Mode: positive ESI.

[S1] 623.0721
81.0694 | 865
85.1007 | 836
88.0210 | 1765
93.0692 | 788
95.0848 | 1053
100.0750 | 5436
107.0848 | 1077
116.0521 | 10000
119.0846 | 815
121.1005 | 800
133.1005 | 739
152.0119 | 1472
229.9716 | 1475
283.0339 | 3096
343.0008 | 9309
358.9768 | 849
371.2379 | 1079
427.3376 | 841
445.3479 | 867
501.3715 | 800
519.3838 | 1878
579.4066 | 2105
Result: Small ions: 133.1005 C10H13+, 121.1005 C9H13+, 119.0846 C9H11+, 107.0848 C8H11+, 100.0750 C5H10NO+, 95.0848 C7H11+, 93.0692 C7H9+, 85.1007 C6H13+, 81.0694 C6H9+. Formula: undetermined. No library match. Elutes at 9.7 min.

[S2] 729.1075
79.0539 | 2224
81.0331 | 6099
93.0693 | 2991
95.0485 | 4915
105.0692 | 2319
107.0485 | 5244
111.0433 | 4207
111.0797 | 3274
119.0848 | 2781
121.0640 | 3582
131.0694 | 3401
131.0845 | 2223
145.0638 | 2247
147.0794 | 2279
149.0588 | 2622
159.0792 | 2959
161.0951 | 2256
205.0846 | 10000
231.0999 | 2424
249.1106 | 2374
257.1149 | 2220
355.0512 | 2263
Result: Small ions: 131.0845 C10H11+, 131.0694 C6H11O3+, 121.0640 C8H9O+, 119.0848 C9H11+, 111.0797 C7H11O+, 111.0433 C6H7O2+, 107.0485 C7H7O+, 105.0692 C8H9+, 95.0485 C6H7O+, 93.0693 C7H9+, 81.0331 C5H5O+, 79.0539 C6H7+. Formula candidates: C29H29O22+, score 0.35; C33H29O17S+, score 0.32. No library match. Elutes at 9.8 min.

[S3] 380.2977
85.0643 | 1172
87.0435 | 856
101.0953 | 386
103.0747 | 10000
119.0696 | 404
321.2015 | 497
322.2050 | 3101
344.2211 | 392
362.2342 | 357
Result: Small ions: 103.0747 C5H11O2+, 87.0435 C4H7O2+, 85.0643 C5H9O+. Formula: undetermined. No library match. Elutes at 9.7 min.

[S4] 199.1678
79.0538 | 1114 <C6H7+>
81.0694 | 4924 <C6H9+>
83.0486 | 535 <C5H7O+>
83.0849 | 6904 <C6H11+>
85.0641 | 682 <C5H9O+>
85.1005 | 721 <C6H13+>
93.0691 | 2842 <C7H9+>
95.0847 | 3357 <C7H11+>
97.0640 | 2686 <C6H9O+>
97.1003 | 6011 <C7H13+>
107.0846 | 5781 <C8H11+ (loss of C4H12O2)>
109.1002 | 1373 <C8H13+ (loss of C4H10O2)>
111.0795 | 2192 <C7H11O+ (loss of C5H12O)>
111.1158 | 472 <C8H15+ (loss of C4H8O2)>
115.0744 | 560 <C6H11O2+ (loss of C6H12)>
121.1001 | 4001 <C9H13+ (loss of C3H10O2)>
123.1157 | 1064 <C9H15+ (loss of C3H8O2)>
125.0950 | 2120 <C8H13O+ (loss of C4H10O)>
135.1156 | 1401 <C10H15+ (loss of C2H8O2)>
139.1105 | 965 <C9H15O+ (loss of C3H8O)>
163.1467 | 10000 <C12H19+ (loss of 2 H2O)>
181.1571 | 3040 <C12H21O+ (loss of H2O)>
Result: [M+H]+ of C12H22O2; best candidate, uncertain: 5-Dodecanolide, CCCCCCCC1CCCC(=O)O1. Class: Lactones. Confidence 0.61. Elutes at 9.8 min.
Chance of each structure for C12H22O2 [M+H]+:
  5-Dodecanolide, CCCCCCCC1CCCC(=O)O1 (0.61)
  gamma-Dodecalactone, CCCCCCCCC1CCC(=O)O1 (0.05)
  7-Hexyloxepan-2-one, CCCCCCC1CCCCC(=O)O1 (0.05)
  something else (0.29)

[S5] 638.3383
500.3706 | 639
518.3805 | 2744
540.3625 | 10000 <C31H51NNaO5+ (loss of H3PO4)>
638.3384 | 2244 <C31H54NNaO9P+ precursor>
Result: C31H54NNaO9P+; most likely C31H54NO9P as [M+Na]+. No structure assigned. Confidence 0.78. Elutes at 9.8 min.

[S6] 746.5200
103.0747 | 1305 <C5H11O2+>
115.0746 | 389
117.0902 | 1628 <C6H13O2+>
131.0694 | 10000 <C6H11O3+>
175.1317 | 745 <C9H19O3+>
189.1108 | 569 <C9H17O4+>
Result: C36H76NO14+; most likely C36H72O14 as [M+NH4]+. No structure assigned. Confidence 0.74. Elutes at 9.7 min.
Chance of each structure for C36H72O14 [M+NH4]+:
  CC(O)COC(C)COC(C)COC(C)COC(C)COC(C)COC(C)COC(C)COC(C)COC(C)COC(C)COC(C)C(=O)O (in silico) (0.10)
  CC(O)COC(C)COC(C)COC(C)COC(C)COC(C)COC(C)COC(C)COC(C)COC(C)COC(C)COCCC(=O)O (0.05)
  something else (0.85)

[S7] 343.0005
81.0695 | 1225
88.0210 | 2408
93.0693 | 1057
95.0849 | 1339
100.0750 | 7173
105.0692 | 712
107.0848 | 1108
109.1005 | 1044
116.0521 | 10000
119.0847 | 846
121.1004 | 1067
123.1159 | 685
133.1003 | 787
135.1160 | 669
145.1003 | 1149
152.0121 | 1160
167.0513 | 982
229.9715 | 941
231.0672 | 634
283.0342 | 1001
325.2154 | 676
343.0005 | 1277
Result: Small ions: 135.1160 C10H15+, 133.1003 C10H13+, 123.1159 C9H15+, 121.1004 C9H13+, 119.0847 C9H11+, 109.1005 C8H13+, 107.0848 C8H11+, 105.0692 C8H9+, 100.0750 C5H10NO+, 95.0849 C7H11+, 93.0693 C7H9+, 81.0695 C6H9+. Formula candidates: C10H12N2NaO6S2+, score 0.10. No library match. Elutes at 9.7 min.

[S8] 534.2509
81.0696 | 1052 <C6H9+>
83.0487 | 864 <C5H7O+>
87.0436 | 1117 <C4H7O2+>
93.0695 | 973 <C7H9+>
95.0849 | 1019 <C7H11+>
107.0849 | 1390 <C8H11+>
109.0639 | 790 <C7H9O+>
109.1004 | 1095 <C8H13+>
119.0848 | 833 <C9H11+>
121.1006 | 791 <C9H13+>
133.1003 | 784 <C10H13+>
135.0795 | 749 <C9H11O+>
145.1003 | 755 <C11H13+>
155.0694 | 10000 <C8H11O3+>
159.0645 | 2355 <C7H11O4+>
159.1157 | 806 <C12H15+>
241.1047 | 1315 <C12H17O5+>
259.1152 | 832 <C12H19O6+>
345.1528 | 840 <C16H25O8+>
461.3290 | 1565
498.3242 | 1049
516.3354 | 2552
Result: [M+NH4]+ of C24H36O12; a weak lead is CC1CC(=O)OC(C)CC(=O)OC(C)CC(=O)OC(C)CC(=O)OC(C)CC(=O)OC(C)CC(=O)O1 or something close to it. Confidence 0.50. Elutes at 9.7 min.
Chance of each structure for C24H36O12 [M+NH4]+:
  CC1CC(=O)OC(C)CC(=O)OC(C)CC(=O)OC(C)CC(=O)OC(C)CC(=O)OC(C)CC(=O)O1 (0.31)
  CCC1OC(=O)C(CC)OC(=O)C(CC)OC(=O)C(CC)OC(=O)C(CC)OC(=O)C(CC)OC1=O (0.05)
  something else (0.64)

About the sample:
Source given for the study: environmental samples
MS platform: Q Exactive
Setting: BEAST 2018 mesocosm experiment
Time: time point A
Bloom: 2
Material: sea spray aerosol
Title: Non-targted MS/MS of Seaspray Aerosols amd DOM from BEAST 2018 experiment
